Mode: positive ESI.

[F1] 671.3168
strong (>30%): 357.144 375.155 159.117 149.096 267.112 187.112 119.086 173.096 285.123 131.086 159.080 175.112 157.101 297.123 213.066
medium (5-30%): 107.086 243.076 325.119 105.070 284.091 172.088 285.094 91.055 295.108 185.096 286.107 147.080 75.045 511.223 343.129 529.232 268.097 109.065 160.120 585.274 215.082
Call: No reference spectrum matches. No confident formula. Small ions: 173.096 C12H13O+, 159.117 C12H15+, 159.080 C11H11O+, 157.101 C12H13+, 149.096 C10H13O+, 147.080 C10H11O+, 131.086 C10H11+, 119.086 C9H11+, 109.065 C7H9O+, 107.086 C8H11+, 105.070 C8H9+, 91.055 C7H7+, 75.045 C3H7O2+. Possible markers: 91.055 (benzyl or tropylium). tR 9.4 min.

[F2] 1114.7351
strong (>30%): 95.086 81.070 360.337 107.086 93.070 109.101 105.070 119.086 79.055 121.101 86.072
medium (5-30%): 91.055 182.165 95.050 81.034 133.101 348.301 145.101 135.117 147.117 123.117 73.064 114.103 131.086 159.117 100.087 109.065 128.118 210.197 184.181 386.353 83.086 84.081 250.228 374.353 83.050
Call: Best ion formula, uncertain: C58H104N3O17+. Confidence 0.54. tR 9.4 min.
Assigned peaks: 73.064: C4H9O+ | 79.055: C6H7+ | 81.034: C5H5O+ | 81.070: C6H9+ | 83.050: C5H7O+ | 83.086: C6H11+ | 84.081: C5H10N+ | 86.072: C3H8N3+ | 91.055: C7H7+ | 93.070: C7H9+ | 95.050: C6H7O+ | 95.086: C7H11+ | 100.087: C4H10N3+ | 105.070: C8H9+ | 107.086: C8H11+ | 109.065: C7H9O+ | 109.101: C8H13+ | 114.103: C5H12N3+ | 119.086: C9H11+ | 121.101: C9H13+ | 123.117: C9H15+ | 128.118: C6H14N3+ | 131.086: C10H11+ | 133.101: C10H13+ | 135.117: C10H15+ | 145.101: C11H13+ | 147.117: C11H15+ | 159.117: C12H15+ | 182.165: C10H20N3+ | 184.181: C10H22N3+ | 210.197: C12H24N3+ | 250.228: C15H28N3+ | 348.301: C21H38N3O+ | 360.337: C23H42N3+ | 374.353: C24H44N3+ | 386.353: C25H44N3+

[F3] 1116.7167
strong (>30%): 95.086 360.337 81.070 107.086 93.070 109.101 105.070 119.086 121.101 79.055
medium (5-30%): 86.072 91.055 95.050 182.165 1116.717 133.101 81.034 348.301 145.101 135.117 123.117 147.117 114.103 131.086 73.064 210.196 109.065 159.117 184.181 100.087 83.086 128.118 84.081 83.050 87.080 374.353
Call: [M+H]+ of C57H101N3O18; a weak lead is CC(=CCCCCCNC(=N)N)CC(C)C1OC(=O)C(C)C(O)C=CC(C)C(O)CC(O)C(C)C(O)CCC(C)C(O)CC2(O)OC(CC(OC(=O)CC(=O)O)CC(O)CC(O)C(C)C(O)C(C)=CCCC1C)CC(O)C2O or something close to it. Class: Macrolides and analogues. Confidence 0.52. tR 9.4 min.
Assigned peaks: 73.064: C4H9O+ | 79.055: C6H7+ | 81.034: C5H5O+ | 81.070: C6H9+ | 83.050: C5H7O+ | 83.086: C6H11+ | 84.081: C5H10N+ | 86.072: C3H8N3+ | 91.055: C7H7+ | 93.070: C7H9+ | 95.050: C6H7O+ | 95.086: C7H11+ | 100.087: C4H10N3+ | 105.070: C8H9+ | 107.086: C8H11+ | 109.065: C7H9O+ | 109.101: C8H13+ | 114.103: C5H12N3+ | 119.086: C9H11+ | 121.101: C9H13+ | 123.117: C9H15+ | 128.118: C6H14N3+ | 131.086: C10H11+ | 133.101: C10H13+ | 135.117: C10H15+ | 145.101: C11H13+ | 147.117: C11H15+ | 159.117: C12H15+ | 182.165: C10H20N3+ | 184.181: C10H22N3+ | 210.196: C12H24N3+ | 348.301: C21H38N3O+ | 360.337: C23H42N3+ | 374.353: C24H44N3+ | 1116.717: C57H102N3O18+ precursor
Candidates for C57H101N3O18 [M+H]+, with the chance of each: 0.07 CC(=CCCCCCNC(=N)N)CC(C)C1OC(=O)C(C)C(O)C=CC(C)C(O)CC(O)C(C)C(O)CCC(C)C(O)CC2(O)OC(CC(OC(=O)CC(=O)O)CC(O)CC(O)C(C)C(O)C(C)=CCCC1C)CC(O)C2O | 0.05 Guanidylfungin B, CC(=CCCCCCNC(=N)N)CC(C)C1OC(=O)C(C)C(OC(=O)CC(=O)O)C=CC(C)C(O)CC(O)C(C)C(O)CCC(C)C(O)CC2(O)OC(CC(O)CC(O)CC(O)C(C)C(O)C(C)=CCCC1C)CC(O)C2O | 0.88 not listed

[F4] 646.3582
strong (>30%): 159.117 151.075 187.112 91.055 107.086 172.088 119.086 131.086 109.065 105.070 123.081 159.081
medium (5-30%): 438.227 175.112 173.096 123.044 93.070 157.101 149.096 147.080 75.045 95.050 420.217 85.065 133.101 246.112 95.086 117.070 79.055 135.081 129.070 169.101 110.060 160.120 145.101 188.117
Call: Best ion formula, uncertain: C35H52NO10+. Confidence 0.82. tR 9.5 min.
Assigned peaks: 75.045: C3H7O2+ | 79.055: C6H7+ | 85.065: C5H9O+ | 91.055: C7H7+ | 93.070: C7H9+ | 95.050: C6H7O+ | 95.086: C7H11+ | 105.070: C8H9+ | 107.086: C8H11+ | 109.065: C7H9O+ | 110.060: C6H8NO+ | 117.070: C9H9+ | 119.086: C9H11+ | 123.044: C7H7O2+ | 123.081: C8H11O+ | 129.070: C10H9+ | 131.086: C10H11+ | 133.101: C10H13+ | 135.081: C9H11O+ | 145.101: C11H13+ | 147.080: C10H11O+ | 149.096: C10H13O+ | 151.075: C9H11O2+ | 157.101: C12H13+ | 159.081: C11H11O+ | 159.117: C12H15+ | 169.101: C13H13+ | 172.088: C12H12O+• | 173.096: C12H13O+ | 175.112: C12H15O+ | 187.112: C13H15O+ | 246.112: C14H16NO3+ | 438.227: C26H32NO5+

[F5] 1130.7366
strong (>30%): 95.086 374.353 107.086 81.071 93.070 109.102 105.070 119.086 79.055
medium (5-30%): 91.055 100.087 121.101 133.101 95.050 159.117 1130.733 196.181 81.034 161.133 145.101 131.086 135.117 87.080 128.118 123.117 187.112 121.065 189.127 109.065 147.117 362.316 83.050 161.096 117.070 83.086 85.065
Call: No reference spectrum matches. No confident formula. Small ions: 161.133 C12H17+, 159.117 C12H15+, 147.117 C11H15+, 145.101 C11H13+, 135.117 C10H15+, 133.101 C10H13+, 131.086 C10H11+, 128.118 C6H14N3+, 123.117 C9H15+, 121.101 C9H13+, 121.065 C8H9O+, 119.086 C9H11+, 117.070 C9H9+, 109.102 C8H13+, 109.065 C7H9O+, 107.086 C8H11+, 105.070 C8H9+, 100.087 C4H10N3+, 95.086 C7H11+, 95.050 C6H7O+, 93.070 C7H9+, 91.055 C7H7+, 85.065 C5H9O+, 83.086 C6H11+, 79.055 C6H7+. Possible markers: 91.055 (benzyl or tropylium). tR 9.5 min.

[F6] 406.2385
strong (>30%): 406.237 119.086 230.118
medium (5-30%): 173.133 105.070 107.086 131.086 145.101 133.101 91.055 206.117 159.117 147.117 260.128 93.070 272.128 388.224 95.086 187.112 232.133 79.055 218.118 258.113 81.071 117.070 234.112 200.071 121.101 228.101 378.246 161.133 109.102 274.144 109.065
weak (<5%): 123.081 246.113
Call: Best ion formula, uncertain: C26H32NO3+. Confidence 0.79. tR 9.5 min.
Assigned peaks: 79.055: C6H7+ | 81.071: C6H9+ | 91.055: C7H7+ | 93.070: C7H9+ | 95.086: C7H11+ | 105.070: C8H9+ | 107.086: C8H11+ | 109.065: C7H9O+ | 109.102: C8H13+ | 117.070: C9H9+ | 119.086: C9H11+ | 121.101: C9H13+ | 123.081: C8H11O+ | 131.086: C10H11+ | 133.101: C10H13+ | 145.101: C11H13+ | 147.117: C11H15+ | 159.117: C12H15+ | 161.133: C12H17+ | 173.133: C13H17+ | 187.112: C13H15O+ | 200.071: C12H10NO2+ | 206.117: C12H16NO2+ | 218.118: C13H16NO2+ | 228.101: C14H14NO2+ | 230.118: C14H16NO2+ | 232.133: C14H18NO2+ | 234.112: C13H16NO3+ | 246.113: C14H16NO3+ | 258.113: C15H16NO3+ | 260.128: C15H18NO3+ | 272.128: C16H18NO3+ | 274.144: C16H20NO3+ | 406.237: C26H32NO3+ precursor

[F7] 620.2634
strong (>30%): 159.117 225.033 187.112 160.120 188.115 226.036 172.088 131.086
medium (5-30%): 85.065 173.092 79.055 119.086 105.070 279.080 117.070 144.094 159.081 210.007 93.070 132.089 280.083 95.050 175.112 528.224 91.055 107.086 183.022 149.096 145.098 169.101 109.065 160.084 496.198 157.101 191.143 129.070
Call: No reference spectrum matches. No confident formula. Small ions: 173.092 C7H13N2O3+, 169.101 C13H13+, 159.117 C12H15+, 157.101 C12H13+, 149.096 C10H13O+, 145.098 C6H13N2O2+, 131.086 C10H11+, 129.070 C10H9+, 119.086 C9H11+, 117.070 C9H9+, 109.065 C7H9O+, 107.086 C8H11+, 105.070 C8H9+, 95.050 C6H7O+, 93.070 C7H9+, 91.055 C7H7+, 85.065 C5H9O+, 79.055 C6H7+. tR 9.6 min.

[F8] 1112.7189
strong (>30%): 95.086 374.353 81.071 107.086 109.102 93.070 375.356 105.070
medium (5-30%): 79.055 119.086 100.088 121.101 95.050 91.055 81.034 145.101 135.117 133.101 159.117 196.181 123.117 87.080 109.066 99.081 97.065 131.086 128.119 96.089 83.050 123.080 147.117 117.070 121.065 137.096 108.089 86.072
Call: [M+H-H2O]+ of C58H103N3O18; a weak lead is CNC(=N)NCCCCCC=C(C)CC(C)C1OC(=O)C(C)C(O)C=CC(C)C(O)CC(O)C(C)C(O)CCC(C)C(O)CC2(O)OC(CC(O)CC(OC(=O)CC(=O)O)CC(O)C(C)C(O)C(C)=CCCC1C)CC(O)C2O or something close to it. Confidence 0.51. tR 9.6 min.
Assigned peaks: 79.055: C6H7+ | 81.034: C5H5O+ | 81.071: C6H9+ | 83.050: C5H7O+ | 86.072: C3H8N3+ | 87.080: C5H11O+ | 91.055: C7H7+ | 93.070: C7H9+ | 95.050: C6H7O+ | 95.086: C7H11+ | 97.065: C6H9O+ | 99.081: C6H11O+ | 100.088: C4H10N3+ | 105.070: C8H9+ | 107.086: C8H11+ | 109.066: C7H9O+ | 109.102: C8H13+ | 117.070: C9H9+ | 119.086: C9H11+ | 121.065: C8H9O+ | 121.101: C9H13+ | 123.080: C8H11O+ | 123.117: C9H15+ | 128.119: C6H14N3+ | 131.086: C10H11+ | 133.101: C10H13+ | 135.117: C10H15+ | 137.096: C9H13O+ | 145.101: C11H13+ | 147.117: C11H15+ | 159.117: C12H15+ | 196.181: C11H22N3+ | 374.353: C24H44N3+

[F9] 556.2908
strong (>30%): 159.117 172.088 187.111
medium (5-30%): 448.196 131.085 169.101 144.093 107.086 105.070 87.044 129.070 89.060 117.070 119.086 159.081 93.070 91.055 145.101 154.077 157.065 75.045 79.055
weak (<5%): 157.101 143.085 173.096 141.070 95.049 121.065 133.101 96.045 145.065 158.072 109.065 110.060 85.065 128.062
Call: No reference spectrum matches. No confident formula. Small ions: 157.065 C11H9O+, 131.085 C10H11+, 129.070 C10H9+, 119.086 C9H11+, 117.070 C9H9+, 107.086 C8H11+, 105.070 C8H9+, 93.070 C7H9+, 91.055 C7H7+, 89.060 C4H9O2+, 87.044 C4H7O2+, 79.055 C6H7+, 75.045 C3H7O2+. tR 9.6 min.

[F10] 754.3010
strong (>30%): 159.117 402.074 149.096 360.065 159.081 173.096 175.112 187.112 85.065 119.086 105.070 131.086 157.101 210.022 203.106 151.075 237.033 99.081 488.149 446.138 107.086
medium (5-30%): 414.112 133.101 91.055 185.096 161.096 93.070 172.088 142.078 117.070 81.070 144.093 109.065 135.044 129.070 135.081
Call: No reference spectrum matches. No confident formula. Small ions: 173.096 C12H13O+, 161.096 C11H13O+, 159.117 C12H15+, 157.101 C12H13+, 149.096 C10H13O+, 135.081 C9H11O+, 133.101 C10H13+, 131.086 C10H11+, 129.070 C10H9+, 119.086 C9H11+, 117.070 C9H9+, 109.065 C7H9O+, 107.086 C8H11+, 105.070 C8H9+, 99.081 C6H11O+, 93.070 C7H9+, 91.055 C7H7+, 85.065 C5H9O+, 81.070 C6H9+. Possible markers: 91.055 (benzyl or tropylium). tR 9.6 min.

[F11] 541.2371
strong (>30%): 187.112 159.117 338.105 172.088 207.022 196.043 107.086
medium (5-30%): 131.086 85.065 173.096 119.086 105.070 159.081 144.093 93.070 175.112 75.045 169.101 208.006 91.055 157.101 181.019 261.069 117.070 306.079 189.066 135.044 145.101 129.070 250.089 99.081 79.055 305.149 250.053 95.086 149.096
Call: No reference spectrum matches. Ranked ion formulas (unconfirmed): C29H37N2O6S+ (score 0.24, explains 94%). Small ions: 173.096 C12H13O+, 169.101 C13H13+, 159.117 C12H15+, 157.101 C12H13+, 149.096 C10H13O+, 145.101 C11H13+, 131.086 C10H11+, 129.070 C10H9+, 119.086 C9H11+, 117.070 C9H9+, 107.086 C8H11+, 105.070 C8H9+, 99.081 C6H11O+, 95.086 C7H11+, 93.070 C7H9+, 91.055 C7H7+, 85.065 C5H9O+, 79.055 C6H7+, 75.045 C3H7O2+. tR 9.7 min.

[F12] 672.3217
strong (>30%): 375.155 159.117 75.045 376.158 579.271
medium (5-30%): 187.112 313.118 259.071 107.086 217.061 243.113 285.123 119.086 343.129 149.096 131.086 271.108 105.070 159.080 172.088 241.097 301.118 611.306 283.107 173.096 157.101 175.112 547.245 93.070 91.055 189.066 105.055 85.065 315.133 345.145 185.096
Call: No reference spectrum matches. No confident formula. Small ions: 173.096 C12H13O+, 159.117 C12H15+, 157.101 C12H13+, 149.096 C10H13O+, 131.086 C10H11+, 119.086 C9H11+, 107.086 C8H11+, 105.070 C8H9+, 105.055 C4H9O3+, 93.070 C7H9+, 91.055 C7H7+, 85.065 C5H9O+. tR 9.7 min.

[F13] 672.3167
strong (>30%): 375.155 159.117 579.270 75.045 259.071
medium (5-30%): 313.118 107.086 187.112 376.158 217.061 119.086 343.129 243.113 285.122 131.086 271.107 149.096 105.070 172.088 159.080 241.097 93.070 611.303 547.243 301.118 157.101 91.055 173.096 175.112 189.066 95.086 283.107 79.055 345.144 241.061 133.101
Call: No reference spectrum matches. No confident formula. Small ions: 159.117 C12H15+, 157.101 C12H13+, 149.096 C10H13O+, 133.101 C10H13+, 131.086 C10H11+, 119.086 C9H11+, 107.086 C8H11+, 105.070 C8H9+, 95.086 C7H11+, 93.070 C7H9+, 91.055 C7H7+, 79.055 C6H7+. tR 9.7 min.

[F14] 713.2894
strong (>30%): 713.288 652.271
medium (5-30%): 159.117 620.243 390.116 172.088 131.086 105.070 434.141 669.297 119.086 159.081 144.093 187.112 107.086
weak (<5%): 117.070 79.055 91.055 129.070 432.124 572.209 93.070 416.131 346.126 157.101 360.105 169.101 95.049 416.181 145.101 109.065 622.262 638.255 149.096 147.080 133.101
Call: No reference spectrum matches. No confident formula. Small ions: 159.117 C12H15+, 157.101 C12H13+, 131.086 C10H11+, 129.070 C10H9+, 119.086 C9H11+, 117.070 C9H9+, 107.086 C8H11+, 105.070 C8H9+, 93.070 C7H9+, 91.055 C7H7+, 79.055 C6H7+. tR 9.7 min.

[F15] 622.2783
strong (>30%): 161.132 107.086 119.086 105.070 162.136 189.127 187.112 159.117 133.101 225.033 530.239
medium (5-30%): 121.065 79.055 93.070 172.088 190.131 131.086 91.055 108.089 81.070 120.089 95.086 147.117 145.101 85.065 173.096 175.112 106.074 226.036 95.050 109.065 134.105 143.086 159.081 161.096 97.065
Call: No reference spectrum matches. No confident formula. Small ions: 173.096 C12H13O+, 161.132 C12H17+, 159.117 C12H15+, 147.117 C11H15+, 145.101 C11H13+, 143.086 C11H11+, 133.101 C10H13+, 131.086 C10H11+, 121.065 C8H9O+, 119.086 C9H11+, 109.065 C7H9O+, 107.086 C8H11+, 105.070 C8H9+, 97.065 C6H9O+, 95.086 C7H11+, 95.050 C6H7O+, 93.070 C7H9+, 91.055 C7H7+, 85.065 C5H9O+, 81.070 C6H9+, 79.055 C6H7+. Possible markers: 91.055 (benzyl or tropylium). tR 9.7 min.

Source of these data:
Source: Streptomyces sp. 11-1-2
MS platform: Q Exactive
Material: agar culture ethyl acetate extract
Genotype: wild type
Time: 14 days
Medium: yeast extract-malt extract-starch agar
Strain: 11-1-2
Project: Metabolomics of plant pathogen Streptomyces sp. 11-1-2
